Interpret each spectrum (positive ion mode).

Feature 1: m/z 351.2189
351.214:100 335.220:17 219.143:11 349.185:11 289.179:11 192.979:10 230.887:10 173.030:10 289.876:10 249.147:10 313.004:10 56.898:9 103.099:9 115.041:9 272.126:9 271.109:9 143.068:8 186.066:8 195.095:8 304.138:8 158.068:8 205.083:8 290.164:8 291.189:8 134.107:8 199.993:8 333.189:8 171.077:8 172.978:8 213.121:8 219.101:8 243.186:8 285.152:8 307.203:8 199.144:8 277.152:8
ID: Ion formula probably C20H31O5+. This ion alone may not settle the call. RT = 3.2 min

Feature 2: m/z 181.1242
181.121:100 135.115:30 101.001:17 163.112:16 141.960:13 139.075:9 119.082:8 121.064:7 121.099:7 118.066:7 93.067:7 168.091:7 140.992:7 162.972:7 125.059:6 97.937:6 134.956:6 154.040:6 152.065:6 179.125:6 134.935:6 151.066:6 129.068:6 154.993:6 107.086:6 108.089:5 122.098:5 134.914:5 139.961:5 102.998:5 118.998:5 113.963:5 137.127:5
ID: Tentatively Dihydroactinidiolide, CC1(C)CCCC2(C)OC(=O)C=C12 (C11H16O2, [M+H]+). RT = 3.2 min

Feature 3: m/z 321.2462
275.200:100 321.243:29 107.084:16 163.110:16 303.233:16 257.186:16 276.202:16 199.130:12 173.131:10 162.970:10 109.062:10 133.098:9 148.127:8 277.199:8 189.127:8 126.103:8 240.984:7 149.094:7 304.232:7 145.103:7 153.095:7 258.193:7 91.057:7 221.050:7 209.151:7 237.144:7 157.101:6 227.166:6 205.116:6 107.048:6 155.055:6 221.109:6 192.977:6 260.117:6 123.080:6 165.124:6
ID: Ion formula probably C20H33O3+. This scan alone may not settle the call. Confidence 0.79. RT = 3.4 min.
Fragment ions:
- 321.243: precursor
- 303.233: C20H31O2+
- 275.200: C18H27O2+
- 227.166: C13H23O3+
- 209.151: C13H21O2+
- 189.127: C13H17O+
- 173.131: C13H17+
- 163.110: C11H15O+
- 157.101: C12H13+
- 123.080: C8H11O+
- 107.084: C8H11+
- 107.048: C7H7O+

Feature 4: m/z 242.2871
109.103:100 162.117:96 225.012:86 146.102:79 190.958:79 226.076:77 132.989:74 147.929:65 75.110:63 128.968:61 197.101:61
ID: Ion formula probably C16H36N+. This scan alone may not settle the call. RT = 5.2 min

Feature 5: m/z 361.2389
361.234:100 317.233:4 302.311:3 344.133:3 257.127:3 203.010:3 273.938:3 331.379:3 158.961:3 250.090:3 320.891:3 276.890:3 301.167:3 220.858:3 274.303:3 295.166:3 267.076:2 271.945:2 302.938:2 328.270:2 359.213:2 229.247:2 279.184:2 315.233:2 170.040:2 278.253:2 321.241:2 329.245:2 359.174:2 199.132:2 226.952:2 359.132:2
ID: Ion formula probably C22H33O4+. This scan alone may not settle the call. RT = 5.5 min

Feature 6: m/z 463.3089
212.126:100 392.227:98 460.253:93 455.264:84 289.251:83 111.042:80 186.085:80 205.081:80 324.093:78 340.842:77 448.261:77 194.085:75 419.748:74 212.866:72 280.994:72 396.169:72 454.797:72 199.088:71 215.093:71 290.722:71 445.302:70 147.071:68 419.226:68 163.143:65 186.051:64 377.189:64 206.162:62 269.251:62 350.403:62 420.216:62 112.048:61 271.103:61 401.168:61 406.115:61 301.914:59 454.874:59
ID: Ion formula probably C25H44NaO6+. This ion alone may not settle the call. RT = 6.3 min

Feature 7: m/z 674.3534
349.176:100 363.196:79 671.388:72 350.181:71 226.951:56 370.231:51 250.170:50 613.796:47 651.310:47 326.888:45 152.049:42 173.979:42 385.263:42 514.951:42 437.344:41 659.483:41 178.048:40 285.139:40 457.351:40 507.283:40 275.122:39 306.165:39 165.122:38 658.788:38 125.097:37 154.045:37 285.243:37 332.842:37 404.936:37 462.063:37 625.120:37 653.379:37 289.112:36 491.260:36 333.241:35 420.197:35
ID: Tentatively Naloxegol, C=CCN1CCC23c4c5ccc(O)c4OC2C(OCCOCCOCCOCCOCCOCCOCCOC)CCC3(O)C1C5 (C34H53NO11, [M+Na]+). Confidence 0.56. RT = 7.3 min.
Fragment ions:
- 306.165: C15H25NNaO4+
- 289.112: C9H21O10+
- 285.243: C17H33O3+
- 275.122: C14H20NaO4+
- 154.045: C5H9NNaO3+
- 125.097: C8H13O+

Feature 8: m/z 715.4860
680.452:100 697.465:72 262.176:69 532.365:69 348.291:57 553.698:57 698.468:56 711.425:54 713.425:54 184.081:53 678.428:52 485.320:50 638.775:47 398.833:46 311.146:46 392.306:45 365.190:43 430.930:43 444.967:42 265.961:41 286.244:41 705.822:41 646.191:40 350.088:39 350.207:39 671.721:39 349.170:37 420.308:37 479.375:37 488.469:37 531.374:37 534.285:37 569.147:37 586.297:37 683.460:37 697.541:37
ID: Ion formula probably C44H68NaO6+. This scan alone may not settle the call. RT = 7.5 min

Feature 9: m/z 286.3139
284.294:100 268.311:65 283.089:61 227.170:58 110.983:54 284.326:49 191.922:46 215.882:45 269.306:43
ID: Ion formula probably C18H40NO+. This scan alone may not settle the call. RT = 7.9 min

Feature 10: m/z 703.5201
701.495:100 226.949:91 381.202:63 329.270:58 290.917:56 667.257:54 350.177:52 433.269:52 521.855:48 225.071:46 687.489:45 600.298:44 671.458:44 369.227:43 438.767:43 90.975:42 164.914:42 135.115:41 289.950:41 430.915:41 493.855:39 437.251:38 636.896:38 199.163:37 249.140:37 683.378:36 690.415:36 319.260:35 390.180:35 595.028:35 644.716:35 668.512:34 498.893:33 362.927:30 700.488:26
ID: Ion formula probably C40H72NaO8+. This ion alone may not settle the call. RT = 7.9 min

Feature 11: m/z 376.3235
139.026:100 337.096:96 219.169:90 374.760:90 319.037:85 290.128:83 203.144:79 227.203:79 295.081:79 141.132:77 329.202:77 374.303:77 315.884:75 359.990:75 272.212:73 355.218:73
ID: Ion formula probably C24H42NO2+. This scan alone may not settle the call. RT = 8.1 min

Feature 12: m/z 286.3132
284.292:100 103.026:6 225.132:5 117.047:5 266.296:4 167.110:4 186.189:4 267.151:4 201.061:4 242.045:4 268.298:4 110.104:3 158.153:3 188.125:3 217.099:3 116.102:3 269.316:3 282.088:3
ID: Ion formula probably C18H40NO+. This scan alone may not settle the call. RT = 8.9 min

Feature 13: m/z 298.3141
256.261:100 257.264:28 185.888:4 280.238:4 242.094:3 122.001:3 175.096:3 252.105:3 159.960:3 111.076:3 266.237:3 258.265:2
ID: Ion formula probably C19H40NO+. This scan alone may not settle the call. Confidence 0.73. RT = 9.3 min.
Fragment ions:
- 256.261: C16H34NO+
Chance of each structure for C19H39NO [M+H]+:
- Palmitoylisopropylamide, CCCCCCCCCCCCCCCC(=O)NC(C)C: 0.28
- something else: 0.72

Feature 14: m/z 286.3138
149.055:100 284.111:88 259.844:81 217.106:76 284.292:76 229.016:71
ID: Ion formula C18H40NO+; adduct and structure open. This scan alone may not settle the call. RT = 9.4 min

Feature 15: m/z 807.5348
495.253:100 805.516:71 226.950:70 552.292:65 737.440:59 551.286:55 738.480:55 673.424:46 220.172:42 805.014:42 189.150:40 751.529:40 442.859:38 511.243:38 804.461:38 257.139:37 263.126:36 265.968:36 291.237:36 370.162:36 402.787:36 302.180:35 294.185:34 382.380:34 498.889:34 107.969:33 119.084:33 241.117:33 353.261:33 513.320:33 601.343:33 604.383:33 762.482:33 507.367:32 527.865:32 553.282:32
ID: Ion formula probably C44H81KO8P+. This ion alone may not settle the call. RT = 9.5 min

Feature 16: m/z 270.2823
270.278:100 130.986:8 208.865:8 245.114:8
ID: Ion formula probably C17H36NO+. This scan alone may not settle the call. RT = 9.5 min

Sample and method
Source: Cyanobacteria
Instrument: maXis
Preparation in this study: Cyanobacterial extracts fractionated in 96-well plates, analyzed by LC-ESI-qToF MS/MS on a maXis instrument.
Method: LC-ESI-qToF MS/MS, maXis
Study: Cyanobacteria
